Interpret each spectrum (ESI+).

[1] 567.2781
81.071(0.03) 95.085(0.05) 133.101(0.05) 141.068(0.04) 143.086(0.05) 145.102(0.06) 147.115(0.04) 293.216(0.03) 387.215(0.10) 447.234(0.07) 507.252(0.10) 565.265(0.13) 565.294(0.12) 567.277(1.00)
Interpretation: Best ion formula, uncertain: C27H44NaO11+. Observed at 213 s.

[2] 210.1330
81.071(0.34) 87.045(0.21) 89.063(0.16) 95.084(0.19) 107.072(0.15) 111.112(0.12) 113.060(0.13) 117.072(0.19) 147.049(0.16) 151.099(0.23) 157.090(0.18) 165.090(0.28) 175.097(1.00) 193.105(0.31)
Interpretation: Best ion formula, uncertain: C8H20NO5+. Observed at 213 s.

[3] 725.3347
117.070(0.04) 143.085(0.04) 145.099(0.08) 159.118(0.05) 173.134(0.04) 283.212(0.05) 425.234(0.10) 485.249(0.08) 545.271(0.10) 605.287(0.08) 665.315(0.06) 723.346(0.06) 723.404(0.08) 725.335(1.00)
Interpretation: Best ion formula, uncertain: C34H54NaO15+. This scan alone may not settle the call. Observed at 219 s.

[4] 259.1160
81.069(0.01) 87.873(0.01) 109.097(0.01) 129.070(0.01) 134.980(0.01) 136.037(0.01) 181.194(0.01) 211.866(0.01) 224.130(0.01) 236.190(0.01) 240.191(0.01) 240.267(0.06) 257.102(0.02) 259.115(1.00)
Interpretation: Fragments with one fitting formula: 129.070 C10H9+, 81.069 C6H9+. No formula scored well. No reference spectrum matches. Observed at 221 s.

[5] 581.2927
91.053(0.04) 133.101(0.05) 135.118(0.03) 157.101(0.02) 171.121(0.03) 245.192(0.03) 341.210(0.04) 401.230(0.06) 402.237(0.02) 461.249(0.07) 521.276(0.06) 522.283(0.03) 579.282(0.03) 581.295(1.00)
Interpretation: Best ion formula, uncertain: C28H46NaO11+. This scan alone may not settle the call. Estimated probability 0.70. Observed at 224 s.
Assigned peaks: 581.295 = precursor | 522.283 = C28H42O9+• | 521.276 = C28H41O9+ (H5NaO2 lost) | 461.249 = C24H38NaO7+ (C4H8O4 lost) | 401.230 = C22H34NaO5+ (C6H12O6 lost) | 341.210 = C20H30NaO3+ | 157.101 = C12H13+ | 133.101 = C10H13+ | 91.053 = C7H7+

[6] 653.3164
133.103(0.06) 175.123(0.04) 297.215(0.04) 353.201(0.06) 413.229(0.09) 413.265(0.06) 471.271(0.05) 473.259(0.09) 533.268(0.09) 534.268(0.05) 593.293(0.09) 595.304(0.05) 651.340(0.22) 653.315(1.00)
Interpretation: Best ion formula, uncertain: C31H50NaO13+. This scan alone may not settle the call. Observed at 226 s.

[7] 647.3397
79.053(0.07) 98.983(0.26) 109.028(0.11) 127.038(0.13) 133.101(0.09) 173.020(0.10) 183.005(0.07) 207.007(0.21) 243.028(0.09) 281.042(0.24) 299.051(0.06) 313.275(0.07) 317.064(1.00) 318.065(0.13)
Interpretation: Best ion formula, uncertain: C34H56NaO6S2+. This ion alone may not settle the call. Estimated probability 0.72. Observed at 227 s.
Assigned peaks: 313.275 = C19H37O3+ | 173.020 = C8H6NaO3+ | 133.101 = C10H13+ | 127.038 = C6H7O3+ | 109.028 = C6H5O2+ | 79.053 = C6H7+

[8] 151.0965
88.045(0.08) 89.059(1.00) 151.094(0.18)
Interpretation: Likely formula C6H14O4 ([M+H]+, ion C6H15O4+). This scan alone may not settle the call. Estimated probability 0.82. Observed at 229 s.
Assigned peaks: 89.059 = C4H9O2+ (C2H6O2 lost)
Possible structures for C6H14O4 [M+H]+ (probability): Triethylene glycol, OCCOCCOCCO, p=0.34 | not listed, p=0.66

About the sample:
Mass spectrometer: maXis
Study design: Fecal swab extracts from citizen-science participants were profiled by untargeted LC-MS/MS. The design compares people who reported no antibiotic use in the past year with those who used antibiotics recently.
Method: RP C18 LC-MS/MS positive, maXis qTOF
Run type: blank
Data set: AMG 500 antibiotics 09222016
Accession: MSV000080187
